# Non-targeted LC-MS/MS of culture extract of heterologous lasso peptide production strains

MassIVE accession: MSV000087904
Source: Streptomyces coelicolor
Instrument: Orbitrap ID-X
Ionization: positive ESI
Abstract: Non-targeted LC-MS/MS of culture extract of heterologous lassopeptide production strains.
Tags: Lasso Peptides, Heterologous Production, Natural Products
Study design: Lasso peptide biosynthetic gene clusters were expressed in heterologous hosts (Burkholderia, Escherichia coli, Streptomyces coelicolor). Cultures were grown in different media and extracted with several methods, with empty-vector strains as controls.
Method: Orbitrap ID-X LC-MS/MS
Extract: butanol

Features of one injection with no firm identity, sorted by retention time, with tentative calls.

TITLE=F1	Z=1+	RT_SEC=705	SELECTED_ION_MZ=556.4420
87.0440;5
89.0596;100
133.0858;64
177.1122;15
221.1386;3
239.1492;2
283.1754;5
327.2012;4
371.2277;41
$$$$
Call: [M+NH4]+ of C28H58O9; probably Octaethylene glycol monododecyl ether, CCCCCCCCCCCCOCCOCCOCCOCCOCCOCCOCCOCCO or a near isomer. Likely class: Organooxygen compounds.
Structure candidates for C28H58O9 [M+NH4]+, most likely first: Octaethylene glycol monododecyl ether, CCCCCCCCCCCCOCCOCCOCCOCCOCCOCCOCCOCCO (75%); none of these (25%)

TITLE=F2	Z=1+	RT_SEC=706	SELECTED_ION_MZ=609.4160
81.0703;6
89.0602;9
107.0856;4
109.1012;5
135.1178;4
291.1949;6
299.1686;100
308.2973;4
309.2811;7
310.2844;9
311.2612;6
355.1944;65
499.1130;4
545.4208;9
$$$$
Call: Small ions: 89.0602 C4H9O2+, 81.0703 C6H9+. Formula: undetermined. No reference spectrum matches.

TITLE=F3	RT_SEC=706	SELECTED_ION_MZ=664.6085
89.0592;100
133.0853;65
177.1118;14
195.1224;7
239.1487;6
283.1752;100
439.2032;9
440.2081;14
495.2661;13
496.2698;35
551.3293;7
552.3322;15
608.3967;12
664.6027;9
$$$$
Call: Tentative composition C38H82NO7+.
Structure candidates for C38H78O7 [M+NH4]+, most likely first: CCCCCCCCCCCCCOCCOCCOCCOCCOCCOCCOCCCCCCCCCCCCC (13%); CCCCCCCCCCCCCCCCCCCCCCCCCCOCCOCCOCCOCCOCCOCCO (in silico) (6%); none of these (81%)

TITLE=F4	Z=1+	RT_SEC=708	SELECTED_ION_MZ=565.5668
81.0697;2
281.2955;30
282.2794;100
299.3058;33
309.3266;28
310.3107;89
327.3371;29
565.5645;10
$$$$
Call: [M+H]+ of C36H72N2O2; probably N-[2-(hexadecanoylamino)ethyl]octadecanamide, CCCCCCCCCCCCCCCCCC(=O)NCCNC(=O)CCCCCCCCCCCCCCC or a near isomer. Likely class: Fatty Acyls.
Structure candidates for C36H72N2O2 [M+H]+, most likely first: N-[2-(hexadecanoylamino)ethyl]octadecanamide, CCCCCCCCCCCCCCCCCC(=O)NCCNC(=O)CCCCCCCCCCCCCCC (73%); none of these (27%)

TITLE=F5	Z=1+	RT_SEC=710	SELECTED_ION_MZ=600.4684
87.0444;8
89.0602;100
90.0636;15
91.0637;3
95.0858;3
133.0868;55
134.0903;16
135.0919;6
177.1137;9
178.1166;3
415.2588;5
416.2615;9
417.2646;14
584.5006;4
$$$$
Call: [M+NH4]+ of C30H62O10; probably Polidocanol, CCCCCCCCCCCCOCCOCCOCCOCCOCCOCCOCCOCCOCCO or a near isomer. Likely class: Organooxygen compounds. A better scan would help confirm this.
Structure candidates for C30H62O10 [M+NH4]+, most likely first: Polidocanol, CCCCCCCCCCCCOCCOCCOCCOCCOCCOCCOCCOCCOCCO (80%); none of these (20%)

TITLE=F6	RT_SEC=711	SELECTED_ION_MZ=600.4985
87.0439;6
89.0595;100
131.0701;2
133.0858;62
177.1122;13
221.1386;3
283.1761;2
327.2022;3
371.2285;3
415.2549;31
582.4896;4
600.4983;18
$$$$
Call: A weak lead: Cer 36:3;O3, C36H67NO4, [M+Na]+.

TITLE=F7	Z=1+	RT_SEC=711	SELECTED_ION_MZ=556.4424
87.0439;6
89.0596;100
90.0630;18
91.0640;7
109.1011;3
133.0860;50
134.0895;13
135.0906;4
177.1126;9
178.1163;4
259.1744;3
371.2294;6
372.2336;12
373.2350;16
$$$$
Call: [M+NH4]+ of C28H58O9; probably Octaethylene glycol monododecyl ether, CCCCCCCCCCCCOCCOCCOCCOCCOCCOCCOCCOCCO or a near isomer. Likely class: Organooxygen compounds.
Structure candidates for C28H58O9 [M+NH4]+, most likely first: Octaethylene glycol monododecyl ether, CCCCCCCCCCCCOCCOCCOCCOCCOCCOCCOCCOCCO (72%); none of these (28%)

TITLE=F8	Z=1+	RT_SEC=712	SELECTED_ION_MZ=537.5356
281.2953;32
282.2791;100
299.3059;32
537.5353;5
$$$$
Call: [M+H]+ of C34H68N2O2; probably N-[2-(hexadecanoylamino)ethyl]hexadecanamide, CCCCCCCCCCCCCCCC(=O)NCCNC(=O)CCCCCCCCCCCCCCC or a near isomer. Likely class: Fatty Acyls.
Structure candidates for C34H68N2O2 [M+H]+, most likely first: N-[2-(hexadecanoylamino)ethyl]hexadecanamide, CCCCCCCCCCCCCCCC(=O)NCCNC(=O)CCCCCCCCCCCCCCC (73%); 2-hexyl-N-[2-(2-hexyldecanoylamino)ethyl]decanamide, CCCCCCCCC(CCCCCC)C(=O)NCCNC(=O)C(CCCCCC)CCCCCCCC (4%); none of these (23%)

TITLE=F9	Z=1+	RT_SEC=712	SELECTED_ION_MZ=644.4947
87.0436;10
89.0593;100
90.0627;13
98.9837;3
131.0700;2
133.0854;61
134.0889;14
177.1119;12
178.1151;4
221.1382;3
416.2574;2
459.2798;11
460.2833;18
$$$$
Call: Ion C32H70NO11+, likely [M+NH4]+ of C32H66O11; structure open. Likely class: Organooxygen compounds.
Structure candidates for C32H66O11 [M+NH4]+, most likely first: CCCCCCCCCCCCOCCOCCOCCOCCOCCOCCOCCOCCOCCOCCO (37%); CC(C)CC(C)CC(CC(C)C)OCCOCCOCCOCCOCCOCCOCCOCCOCCOCCO (6%); CCCCCCCCCCC(C)OCCOCCOCCOCCOCCOCCOCCOCCOCCOCCO (in silico) (4%); none of these (53%)

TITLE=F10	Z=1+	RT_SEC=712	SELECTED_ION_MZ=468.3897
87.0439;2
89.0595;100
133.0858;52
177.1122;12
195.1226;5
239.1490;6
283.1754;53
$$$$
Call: Ion C24H54NO7+, likely [M+NH4]+ of C24H50O7; structure open. Likely class: Organooxygen compounds.
Structure candidates for C24H50O7 [M+NH4]+, most likely first: Hexaethylene glycol monododecyl ether, CCCCCCCCCCCCOCCOCCOCCOCCOCCOCCO (38%); CCCCCCCCCCC(C)OCCOCCOCCOCCOCCOCCO (in silico) (5%); none of these (57%)

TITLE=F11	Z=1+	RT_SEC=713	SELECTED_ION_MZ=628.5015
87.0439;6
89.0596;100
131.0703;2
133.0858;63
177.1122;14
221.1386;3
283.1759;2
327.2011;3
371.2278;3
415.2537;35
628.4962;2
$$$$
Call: Tentatively CCCCCCCCCCCCCCOCCOCCOCCOCCOCCOCCOCCOCCOCCO or a related isomer (C32H66O10, [M+NH4]+). Likely class: Organooxygen compounds.
Structure candidates for C32H66O10 [M+NH4]+, most likely first: CCCCCCCCCCCCCCOCCOCCOCCOCCOCCOCCOCCOCCOCCO (66%); none of these (34%)

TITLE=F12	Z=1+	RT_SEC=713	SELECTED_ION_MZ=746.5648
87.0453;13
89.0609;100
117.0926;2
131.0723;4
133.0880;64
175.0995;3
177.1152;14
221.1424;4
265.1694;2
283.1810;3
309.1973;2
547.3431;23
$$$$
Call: Tentative composition C37H80NO13+.

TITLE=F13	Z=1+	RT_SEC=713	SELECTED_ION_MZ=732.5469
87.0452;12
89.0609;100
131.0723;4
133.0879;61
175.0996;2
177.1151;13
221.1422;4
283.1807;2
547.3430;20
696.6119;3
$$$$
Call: Composition C36H78NO13+; not identified further. A better scan would help confirm this.

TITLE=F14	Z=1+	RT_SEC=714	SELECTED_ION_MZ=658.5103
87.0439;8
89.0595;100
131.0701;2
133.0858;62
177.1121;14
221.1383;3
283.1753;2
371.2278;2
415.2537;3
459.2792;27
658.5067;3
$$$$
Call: Ion C33H72NO11+, likely [M+NH4]+ of C33H68O11; structure open. Likely class: Organooxygen compounds.
Structure candidates for C33H68O11 [M+NH4]+, most likely first: C13-Alcohol-10-ethoxylate, CCCCCCCCCCCCCOCCOCCOCCOCCOCCOCCOCCOCCOCCOCCO (23%); CCCCCCCCCCCC(C)OCCOCCOCCOCCOCCOCCOCCOCCOCCOCCO (20%); CC(C)CCCCCCCCCCOCCOCCOCCOCCOCCOCCOCCOCCOCCOCCO (5%); none of these (52%)

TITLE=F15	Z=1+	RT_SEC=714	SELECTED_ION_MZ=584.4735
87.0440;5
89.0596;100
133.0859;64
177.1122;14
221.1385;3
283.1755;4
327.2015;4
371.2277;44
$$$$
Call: Tentatively CCCCCCCCCCCCCCOCCOCCOCCOCCOCCOCCOCCOCCO or a related isomer (C30H62O9, [M+NH4]+). Likely class: Organooxygen compounds.
Structure candidates for C30H62O9 [M+NH4]+, most likely first: CCCCCCCCCCCCCCOCCOCCOCCOCCOCCOCCOCCOCCO (60%); none of these (40%)

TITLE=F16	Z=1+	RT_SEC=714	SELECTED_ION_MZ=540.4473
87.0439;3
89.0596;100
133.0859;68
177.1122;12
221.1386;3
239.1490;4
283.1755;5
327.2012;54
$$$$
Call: Tentatively CCCCCCCCCCCCCCOCCOCCOCCOCCOCCOCCOCCO or a related isomer (C28H58O8, [M+NH4]+). Likely class: Organooxygen compounds.
Structure candidates for C28H58O8 [M+NH4]+, most likely first: CCCCCCCCCCCCCCOCCOCCOCCOCCOCCOCCOCCO (61%); none of these (39%)

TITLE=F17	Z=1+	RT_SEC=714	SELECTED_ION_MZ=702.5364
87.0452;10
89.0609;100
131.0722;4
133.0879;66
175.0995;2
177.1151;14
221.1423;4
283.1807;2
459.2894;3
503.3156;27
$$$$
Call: Tentative composition C35H76NO12+.

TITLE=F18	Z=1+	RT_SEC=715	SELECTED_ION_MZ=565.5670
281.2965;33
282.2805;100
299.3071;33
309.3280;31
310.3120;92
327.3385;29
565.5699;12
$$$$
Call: Composition C36H73N2O2+; not identified further. A better scan would help confirm this.

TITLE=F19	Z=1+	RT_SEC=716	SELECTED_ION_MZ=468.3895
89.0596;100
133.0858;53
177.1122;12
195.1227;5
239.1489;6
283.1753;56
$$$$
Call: Ion C24H54NO7+, likely [M+NH4]+ of C24H50O7; structure open. Likely class: Organooxygen compounds.
Structure candidates for C24H50O7 [M+NH4]+, most likely first: Hexaethylene glycol monododecyl ether, CCCCCCCCCCCCOCCOCCOCCOCCOCCOCCO (38%); CCCCCCCCCCC(C)OCCOCCOCCOCCOCCOCCO (in silico) (5%); none of these (57%)

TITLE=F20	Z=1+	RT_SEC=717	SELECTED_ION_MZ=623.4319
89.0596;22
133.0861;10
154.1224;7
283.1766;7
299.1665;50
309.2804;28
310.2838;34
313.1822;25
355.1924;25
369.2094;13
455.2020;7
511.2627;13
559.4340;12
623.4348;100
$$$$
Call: Small ions: 154.1224 C9H16NO+, 133.0861 C6H13O3+, 89.0596 C4H9O2+. Formula: undetermined. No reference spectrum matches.

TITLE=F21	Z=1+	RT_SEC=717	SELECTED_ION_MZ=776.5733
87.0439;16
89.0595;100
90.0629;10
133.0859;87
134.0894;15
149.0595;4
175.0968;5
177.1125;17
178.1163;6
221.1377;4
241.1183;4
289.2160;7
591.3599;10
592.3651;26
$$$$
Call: Tentative composition C38H82NO14+. Likely class: Organooxygen compounds.
Structure candidates for C38H78O14 [M+NH4]+, most likely first: CCCCCCCCCCCCOCCOCCOCCOCCOCCOCCOCCOCCOCCOCCOCCOCCOCCO (42%); none of these (58%)

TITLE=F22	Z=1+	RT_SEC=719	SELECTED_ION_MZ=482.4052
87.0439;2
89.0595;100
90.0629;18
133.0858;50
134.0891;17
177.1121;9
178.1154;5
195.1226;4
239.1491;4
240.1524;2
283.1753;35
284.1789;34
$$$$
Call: Ion C25H56NO7+, likely [M+NH4]+ of C25H52O7; structure open. Likely class: Organooxygen compounds.
Structure candidates for C25H52O7 [M+NH4]+, most likely first: CCCCCCCCCCCCCOCCOCCOCCOCCOCCOCCO (27%); CCCCCCCCCCCC(C)OCCOCCOCCOCCOCCOCCO (in silico) (8%); none of these (65%)

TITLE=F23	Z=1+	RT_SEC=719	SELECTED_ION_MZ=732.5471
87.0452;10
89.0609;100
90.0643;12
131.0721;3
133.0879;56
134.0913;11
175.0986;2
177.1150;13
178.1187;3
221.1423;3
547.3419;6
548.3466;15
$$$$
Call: Tentative composition C36H78NO13+.

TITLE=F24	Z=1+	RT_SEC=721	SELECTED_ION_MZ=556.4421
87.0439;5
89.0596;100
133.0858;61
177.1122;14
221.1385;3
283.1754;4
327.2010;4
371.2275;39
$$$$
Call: [M+NH4]+ of C28H58O9; probably Octaethylene glycol monododecyl ether, CCCCCCCCCCCCOCCOCCOCCOCCOCCOCCOCCOCCO or a near isomer. Likely class: Organooxygen compounds.
Structure candidates for C28H58O9 [M+NH4]+, most likely first: Octaethylene glycol monododecyl ether, CCCCCCCCCCCCOCCOCCOCCOCCOCCOCCOCCOCCO (75%); none of these (25%)

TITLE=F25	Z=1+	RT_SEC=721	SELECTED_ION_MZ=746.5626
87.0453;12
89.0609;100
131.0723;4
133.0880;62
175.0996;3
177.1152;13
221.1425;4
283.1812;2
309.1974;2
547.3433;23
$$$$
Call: Tentative composition C37H80NO13+.

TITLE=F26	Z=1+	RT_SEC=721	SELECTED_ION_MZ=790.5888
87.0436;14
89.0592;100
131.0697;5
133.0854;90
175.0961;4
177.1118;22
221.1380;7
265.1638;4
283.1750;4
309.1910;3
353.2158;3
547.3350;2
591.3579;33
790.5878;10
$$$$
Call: Ion C39H84NO14+, likely [M+NH4]+ of C39H80O14; structure open. Likely class: Organooxygen compounds.
Structure candidates for C39H80O14 [M+NH4]+, most likely first: CCCCCCCCCCCCCOCCOCCOCCOCCOCCOCCOCCOCCOCCOCCOCCOCCOCCO (30%); CCCCCCCCCCCC(C)OCCOCCOCCOCCOCCOCCOCCOCCOCCOCCOCCOCCOCCO (in silico) (4%); CC(C)CCCCCCCCCCOCCOCCOCCOCCOCCOCCOCCOCCOCCOCCOCCOCCOCCO (4%); none of these (62%)

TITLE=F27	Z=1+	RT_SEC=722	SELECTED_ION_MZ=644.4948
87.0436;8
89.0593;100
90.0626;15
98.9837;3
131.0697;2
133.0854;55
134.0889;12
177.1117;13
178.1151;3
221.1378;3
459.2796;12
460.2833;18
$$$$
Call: Ion C32H70NO11+, likely [M+NH4]+ of C32H66O11; structure open. Likely class: Organooxygen compounds.
Structure candidates for C32H66O11 [M+NH4]+, most likely first: CCCCCCCCCCCCOCCOCCOCCOCCOCCOCCOCCOCCOCCOCCO (37%); CC(C)CC(C)CC(CC(C)C)OCCOCCOCCOCCOCCOCCOCCOCCOCCOCCO (6%); CCCCCCCCCCC(C)OCCOCCOCCOCCOCCOCCOCCOCCOCCOCCO (in silico) (4%); none of these (53%)

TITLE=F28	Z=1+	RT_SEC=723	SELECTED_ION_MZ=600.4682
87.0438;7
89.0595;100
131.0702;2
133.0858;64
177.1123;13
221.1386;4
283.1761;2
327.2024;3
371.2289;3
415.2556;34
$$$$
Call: [M+NH4]+ of C30H62O10; probably Polidocanol, CCCCCCCCCCCCOCCOCCOCCOCCOCCOCCOCCOCCOCCO or a near isomer. Likely class: Organooxygen compounds.
Structure candidates for C30H62O10 [M+NH4]+, most likely first: Polidocanol, CCCCCCCCCCCCOCCOCCOCCOCCOCCOCCOCCOCCOCCO (86%); none of these (14%)

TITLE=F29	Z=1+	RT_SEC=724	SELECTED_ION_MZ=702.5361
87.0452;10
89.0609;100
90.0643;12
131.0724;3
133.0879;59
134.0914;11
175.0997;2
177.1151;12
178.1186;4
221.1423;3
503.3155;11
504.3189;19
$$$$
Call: Tentative composition C35H76NO12+.
